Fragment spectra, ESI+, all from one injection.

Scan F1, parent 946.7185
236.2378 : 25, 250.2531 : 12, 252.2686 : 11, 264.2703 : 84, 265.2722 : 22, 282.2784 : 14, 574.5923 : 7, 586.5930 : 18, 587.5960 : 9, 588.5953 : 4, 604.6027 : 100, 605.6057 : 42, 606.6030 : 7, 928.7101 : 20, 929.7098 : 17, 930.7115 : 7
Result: Composition C52H100NO13+; not identified further. Retention time: 525 s.

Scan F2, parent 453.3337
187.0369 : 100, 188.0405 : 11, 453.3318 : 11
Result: Tentative composition C28H46NaO3+. Retention time: 531 s.
Peak formulas, by exact mass: 187.0369 C9H8NaO3+ | 453.3318 precursor
Structure candidates for C28H46O3 [M+Na]+, most likely first: Cc1c(O)cc2c(c1C=O)OC(C)(CCCC(C)CCCC(C)CCCC(C)C)CC2, p=0.11 | Cc1cc(O)c(C=O)c2c1OC(C)(CCCC(C)CCCC(C)CCCC(C)C)CC2, p=0.10 | CC(=O)c1c(O)ccc2c1OC(C)(CCCC(C)CCCC(C)CCCC(C)C)CC2, p=0.06 | CC(=O)c1cc2c(cc1O)OC(C)(CCCC(C)CCCC(C)CCCC(C)C)CC2, p=0.04 | not listed, p=0.69

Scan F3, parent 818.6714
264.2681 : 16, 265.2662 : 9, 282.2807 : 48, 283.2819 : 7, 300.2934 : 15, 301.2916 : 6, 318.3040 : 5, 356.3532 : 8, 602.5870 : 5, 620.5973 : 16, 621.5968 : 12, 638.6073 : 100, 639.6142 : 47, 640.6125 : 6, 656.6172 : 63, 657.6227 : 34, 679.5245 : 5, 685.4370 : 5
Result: Composition C46H92NO10+; not identified further. A better scan would help confirm this. Retention time: 471 s.

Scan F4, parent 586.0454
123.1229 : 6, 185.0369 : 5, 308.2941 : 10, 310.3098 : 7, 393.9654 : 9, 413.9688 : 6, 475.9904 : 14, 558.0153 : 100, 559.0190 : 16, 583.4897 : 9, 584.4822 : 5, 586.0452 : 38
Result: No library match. Ranked ion formulas (unconfirmed): C15H23N3NaO16P2+ 0.14. Neutral losses: C2H4 to 558.0153. Retention time: 576 s.

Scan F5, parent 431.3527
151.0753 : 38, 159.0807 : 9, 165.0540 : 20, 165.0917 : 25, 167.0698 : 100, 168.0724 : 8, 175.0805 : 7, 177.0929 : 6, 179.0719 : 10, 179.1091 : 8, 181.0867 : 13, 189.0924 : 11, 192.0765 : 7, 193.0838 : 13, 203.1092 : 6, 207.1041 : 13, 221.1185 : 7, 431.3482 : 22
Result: Composition C28H47O3+; not identified further. A better scan would help confirm this. Retention time: 530 s.

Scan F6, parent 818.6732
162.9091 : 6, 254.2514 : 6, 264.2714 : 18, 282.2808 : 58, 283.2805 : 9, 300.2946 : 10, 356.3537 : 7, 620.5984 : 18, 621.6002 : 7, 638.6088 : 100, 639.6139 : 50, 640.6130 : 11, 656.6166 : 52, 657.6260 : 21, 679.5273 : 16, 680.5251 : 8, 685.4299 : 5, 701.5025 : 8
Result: Composition C46H92NO10+; not identified further. A better scan would help confirm this. Retention time: 465 s.

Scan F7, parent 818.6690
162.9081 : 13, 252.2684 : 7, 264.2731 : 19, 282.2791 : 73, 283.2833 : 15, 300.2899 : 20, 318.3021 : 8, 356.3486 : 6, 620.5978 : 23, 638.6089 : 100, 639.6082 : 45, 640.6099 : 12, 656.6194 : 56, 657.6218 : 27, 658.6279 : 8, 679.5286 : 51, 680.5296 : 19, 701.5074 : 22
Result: Ion C46H92NO10+, likely [M+H]+ of C46H91NO10; structure open. Retention time: 464 s.

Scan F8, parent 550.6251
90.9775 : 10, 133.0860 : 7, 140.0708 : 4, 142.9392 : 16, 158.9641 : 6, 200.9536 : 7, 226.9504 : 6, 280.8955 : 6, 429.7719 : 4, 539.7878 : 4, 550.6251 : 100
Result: Likely inorganic or metal-containing ion. Retention time: 601 s.

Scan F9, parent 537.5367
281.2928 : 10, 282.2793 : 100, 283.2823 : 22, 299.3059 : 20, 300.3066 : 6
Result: Composition C34H69N2O2+; not identified further. A better scan would help confirm this. Retention time: 507 s.

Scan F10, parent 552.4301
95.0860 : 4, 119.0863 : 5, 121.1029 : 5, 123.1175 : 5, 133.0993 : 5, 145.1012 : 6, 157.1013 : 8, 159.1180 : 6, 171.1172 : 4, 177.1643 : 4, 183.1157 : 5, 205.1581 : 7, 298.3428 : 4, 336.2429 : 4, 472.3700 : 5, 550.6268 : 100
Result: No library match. No confident formula. Low-mass fragments fit 159.1180 C12H15+, 123.1175 C9H15+. Retention time: 569 s.

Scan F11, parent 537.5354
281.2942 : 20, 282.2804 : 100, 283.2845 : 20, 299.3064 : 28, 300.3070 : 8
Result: [M+H]+ of C34H68N2O2; a weak lead is N-[2-(hexadecanoylamino)ethyl]hexadecanamide, CCCCCCCCCCCCCCCC(=O)NCCNC(=O)CCCCCCCCCCCCCCC or something close to it. Likely class: Fatty Acyls. A better scan would help confirm this. Retention time: 471 s.
Peak formulas, by exact mass: 282.2804 C18H36NO+ | 299.3064 C18H39N2O+
Structure candidates for C34H68N2O2 [M+H]+, most likely first: N-[2-(hexadecanoylamino)ethyl]hexadecanamide, CCCCCCCCCCCCCCCC(=O)NCCNC(=O)CCCCCCCCCCCCCCC, p=0.65 | not listed, p=0.35

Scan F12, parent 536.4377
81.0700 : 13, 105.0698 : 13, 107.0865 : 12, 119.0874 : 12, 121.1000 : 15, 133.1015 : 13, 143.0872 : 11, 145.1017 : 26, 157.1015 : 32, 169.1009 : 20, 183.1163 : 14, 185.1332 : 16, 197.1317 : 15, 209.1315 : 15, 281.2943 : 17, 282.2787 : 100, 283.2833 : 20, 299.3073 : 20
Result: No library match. No confident formula. Low-mass fragments fit 157.1015 C12H13+, 145.1017 C11H13+, 133.1015 C10H13+, 107.0865 C8H11+, 105.0698 C8H9+, 81.0700 C6H9+. Retention time: 528 s.

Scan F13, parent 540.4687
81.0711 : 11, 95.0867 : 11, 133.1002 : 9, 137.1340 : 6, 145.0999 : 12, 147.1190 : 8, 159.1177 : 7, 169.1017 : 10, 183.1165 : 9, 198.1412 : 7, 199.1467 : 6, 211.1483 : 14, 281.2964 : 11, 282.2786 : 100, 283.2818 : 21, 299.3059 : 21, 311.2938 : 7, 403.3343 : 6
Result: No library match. No confident formula. Low-mass fragments fit 169.1017 C13H13+, 159.1177 C12H15+. Retention time: 520 s.

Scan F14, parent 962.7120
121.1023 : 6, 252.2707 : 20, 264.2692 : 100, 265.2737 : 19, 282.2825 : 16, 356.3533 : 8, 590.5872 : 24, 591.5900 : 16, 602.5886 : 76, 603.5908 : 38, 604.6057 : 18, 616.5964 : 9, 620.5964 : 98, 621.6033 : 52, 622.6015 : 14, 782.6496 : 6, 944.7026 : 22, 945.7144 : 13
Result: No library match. No confident formula. Neutral losses: H2O to 944.7026. Low-mass fragments fit 121.1023 C9H13+. Retention time: 497 s.

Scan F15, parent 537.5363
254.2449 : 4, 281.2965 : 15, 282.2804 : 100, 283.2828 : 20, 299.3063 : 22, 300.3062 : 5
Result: [M+H]+ of C34H68N2O2; a weak lead is N-[2-(hexadecanoylamino)ethyl]hexadecanamide, CCCCCCCCCCCCCCCC(=O)NCCNC(=O)CCCCCCCCCCCCCCC or something close to it. Likely class: Fatty Acyls. A better scan would help confirm this. Retention time: 473 s.
Peak formulas, by exact mass: 281.2965 C18H37N2+ | 282.2804 C18H36NO+ | 299.3063 C18H39N2O+
Structure candidates for C34H68N2O2 [M+H]+, most likely first: N-[2-(hexadecanoylamino)ethyl]hexadecanamide, CCCCCCCCCCCCCCCC(=O)NCCNC(=O)CCCCCCCCCCCCCCC, p=0.66 | not listed, p=0.34

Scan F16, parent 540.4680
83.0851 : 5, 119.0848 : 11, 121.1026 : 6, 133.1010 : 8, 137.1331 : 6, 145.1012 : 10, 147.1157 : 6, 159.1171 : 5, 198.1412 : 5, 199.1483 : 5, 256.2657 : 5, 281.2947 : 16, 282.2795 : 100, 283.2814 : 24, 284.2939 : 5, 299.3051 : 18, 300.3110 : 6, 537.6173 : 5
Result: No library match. No confident formula. Low-mass fragments fit 159.1171 C12H15+, 137.1331 C10H17+. Retention time: 518 s.

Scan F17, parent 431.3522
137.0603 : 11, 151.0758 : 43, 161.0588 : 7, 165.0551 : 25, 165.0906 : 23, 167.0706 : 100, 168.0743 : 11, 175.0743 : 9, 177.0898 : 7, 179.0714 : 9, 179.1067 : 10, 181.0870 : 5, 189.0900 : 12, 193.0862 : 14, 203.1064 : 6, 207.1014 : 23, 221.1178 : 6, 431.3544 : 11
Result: Ion C28H47O3+, likely [M+H]+ of C28H46O3; structure open. Retention time: 533 s.
Peak formulas, by exact mass: 137.0603 C8H9O2+ | 151.0758 C9H11O2+ | 165.0551 C9H9O3+ | 167.0706 C9H11O3+ | 179.0714 C10H11O3+ | 179.1067 C11H15O2+ | 181.0870 C10H13O3+ | 193.0862 C11H13O3+ | 221.1178 C13H17O3+ | 431.3544 precursor
Structure candidates for C28H46O3 [M+H]+, most likely first: CC1=C(C)C2=C(CCC(C)(CCCC(C)CCCC(C)CCCC(C)C)O2)C(=O)C1=O, p=0.11 | CC(=CCC1=C(O)C(C)=C(C)C(=O)C1=O)CCCC(C)CCCC(C)CCCC(C)C, p=0.06 | Cc1c(O)cc2c(c1C)OC(C)(CCCC(C)CCCC(C)CCCC(C)C)CC2=O, p=0.05 | Cc1c(O)cc2c(c1C=O)OC(C)(CCCC(C)CCCC(C)CCCC(C)C)CC2, p=0.03 | not listed, p=0.75

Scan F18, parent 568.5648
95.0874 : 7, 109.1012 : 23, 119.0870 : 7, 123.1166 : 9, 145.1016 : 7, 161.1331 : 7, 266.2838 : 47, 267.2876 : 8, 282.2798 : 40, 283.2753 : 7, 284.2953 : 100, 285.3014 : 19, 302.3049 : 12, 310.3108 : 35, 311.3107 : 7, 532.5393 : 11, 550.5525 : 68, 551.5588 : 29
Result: Likely the lipid Cer 36:0;O2 (C36H73NO3, [M+H]+). Retention time: 556 s.

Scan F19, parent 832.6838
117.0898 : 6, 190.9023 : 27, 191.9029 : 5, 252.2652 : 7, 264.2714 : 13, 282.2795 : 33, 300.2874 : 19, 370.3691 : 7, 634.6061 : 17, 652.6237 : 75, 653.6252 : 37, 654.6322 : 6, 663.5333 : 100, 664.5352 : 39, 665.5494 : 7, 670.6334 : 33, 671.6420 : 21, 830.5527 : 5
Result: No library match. No confident formula. Neutral losses: C6H10O5 to 670.6334, C6H12O6 to 652.6237. Retention time: 540 s.

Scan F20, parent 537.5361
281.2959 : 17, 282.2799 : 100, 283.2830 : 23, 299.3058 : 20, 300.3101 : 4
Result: [M+H]+ of C34H68N2O2; a weak lead is N-[2-(hexadecanoylamino)ethyl]hexadecanamide, CCCCCCCCCCCCCCCC(=O)NCCNC(=O)CCCCCCCCCCCCCCC or something close to it. Likely class: Fatty Acyls. Retention time: 477 s.
Peak formulas, by exact mass: 281.2959 C18H37N2+ | 282.2799 C18H36NO+
Structure candidates for C34H68N2O2 [M+H]+, most likely first: N-[2-(hexadecanoylamino)ethyl]hexadecanamide, CCCCCCCCCCCCCCCC(=O)NCCNC(=O)CCCCCCCCCCCCCCC, p=0.68 | not listed, p=0.32

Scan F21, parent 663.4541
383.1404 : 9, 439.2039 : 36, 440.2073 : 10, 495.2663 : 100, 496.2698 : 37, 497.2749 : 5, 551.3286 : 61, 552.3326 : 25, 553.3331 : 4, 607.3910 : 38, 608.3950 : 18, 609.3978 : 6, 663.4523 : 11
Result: [M+H]+ of C42H63O4P, probably Tris(2,4-di-tert-butylphenyl)phosphate, CC(C)(C)c1ccc(OP(=O)(Oc2ccc(C(C)(C)C)cc2C(C)(C)C)Oc2ccc(C(C)(C)C)cc2C(C)(C)C)c(C(C)(C)C)c1. Retention time: 461 s.

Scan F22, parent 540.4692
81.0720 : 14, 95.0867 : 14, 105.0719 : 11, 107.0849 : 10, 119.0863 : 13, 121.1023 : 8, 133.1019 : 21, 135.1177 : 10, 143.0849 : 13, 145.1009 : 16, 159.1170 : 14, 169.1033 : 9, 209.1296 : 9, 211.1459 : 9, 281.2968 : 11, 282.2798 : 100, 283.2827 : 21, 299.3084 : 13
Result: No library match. No confident formula. Low-mass fragments fit 135.1177 C10H15+, 133.1019 C10H13+, 119.0863 C9H11+. Retention time: 526 s.

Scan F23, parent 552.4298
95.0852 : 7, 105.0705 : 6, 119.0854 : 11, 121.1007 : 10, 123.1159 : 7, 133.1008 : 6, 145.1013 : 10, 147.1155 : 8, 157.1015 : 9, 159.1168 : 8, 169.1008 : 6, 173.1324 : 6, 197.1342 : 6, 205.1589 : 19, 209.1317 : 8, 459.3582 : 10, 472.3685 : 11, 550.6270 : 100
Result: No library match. No confident formula. Low-mass fragments fit 157.1015 C12H13+, 145.1013 C11H13+, 105.0705 C8H9+. Retention time: 570 s.

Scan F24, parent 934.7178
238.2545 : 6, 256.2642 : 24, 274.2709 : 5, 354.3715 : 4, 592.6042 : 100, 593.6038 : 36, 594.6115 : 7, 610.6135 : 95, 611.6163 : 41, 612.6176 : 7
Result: Likely the lipid Hex2Cer 39:0;O2 (C51H99NO13, [M+H]+). Retention time: 510 s.

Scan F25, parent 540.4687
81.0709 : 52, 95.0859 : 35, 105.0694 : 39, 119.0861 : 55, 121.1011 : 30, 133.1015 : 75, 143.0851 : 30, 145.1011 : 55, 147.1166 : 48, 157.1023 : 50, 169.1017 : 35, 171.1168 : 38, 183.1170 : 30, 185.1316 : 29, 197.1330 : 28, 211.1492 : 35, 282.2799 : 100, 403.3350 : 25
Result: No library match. No confident formula. Low-mass fragments fit 169.1017 C13H13+, 157.1023 C12H13+, 133.1015 C10H13+, 119.0861 C9H11+, 95.0859 C7H11+. Retention time: 536 s.

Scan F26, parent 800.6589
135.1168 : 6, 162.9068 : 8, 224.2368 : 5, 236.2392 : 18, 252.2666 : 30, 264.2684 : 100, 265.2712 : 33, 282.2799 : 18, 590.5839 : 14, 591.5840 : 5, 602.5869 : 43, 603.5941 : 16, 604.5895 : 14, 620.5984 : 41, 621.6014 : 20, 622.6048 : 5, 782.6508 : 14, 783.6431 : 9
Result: Composition C46H90NO9+; not identified further. Retention time: 538 s.
